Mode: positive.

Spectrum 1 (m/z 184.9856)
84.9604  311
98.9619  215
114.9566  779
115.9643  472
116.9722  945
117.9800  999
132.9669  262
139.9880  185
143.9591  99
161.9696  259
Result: Likely inorganic or metal-containing ion. Estimated probability 0.80. Retention 6.0 min.

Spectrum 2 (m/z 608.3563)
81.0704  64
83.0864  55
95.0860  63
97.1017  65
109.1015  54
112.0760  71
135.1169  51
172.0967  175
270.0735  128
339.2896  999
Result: [M+H]+ of C29H54NO10P; a weak lead is CCCCCCCCC=CCCCCCCCC(=O)OCC(O)COP(=O)(O)OCC(NC(=O)CCCC)C(=O)O or something close to it. Estimated probability 0.57. Retention 6.0 min.
Peaks: 81.0704: C6H9+; 83.0864: C6H11+; 95.0860: C7H11+; 97.1017: C7H13+; 109.1015: C8H13+; 112.0760: C6H10NO+; 135.1169: C10H15+; 172.0967: C8H14NO3+; 270.0735: C12H14O7+•; 339.2896: C21H39O3+
Ranked candidates for C29H54NO10P [M+H]+: CCCCCCCCC=CCCCCCCCC(=O)OCC(O)COP(=O)(O)OCC(NC(=O)CCCC)C(=O)O, p=57%; other, p=43%

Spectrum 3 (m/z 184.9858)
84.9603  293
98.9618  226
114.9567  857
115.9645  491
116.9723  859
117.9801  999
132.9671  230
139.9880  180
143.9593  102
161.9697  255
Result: Likely inorganic or metal-containing ion. Estimated probability 0.80. Retention 6.0 min.

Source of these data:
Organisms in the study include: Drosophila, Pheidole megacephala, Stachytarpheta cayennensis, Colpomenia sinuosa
MS platform: Q Exactive
Method: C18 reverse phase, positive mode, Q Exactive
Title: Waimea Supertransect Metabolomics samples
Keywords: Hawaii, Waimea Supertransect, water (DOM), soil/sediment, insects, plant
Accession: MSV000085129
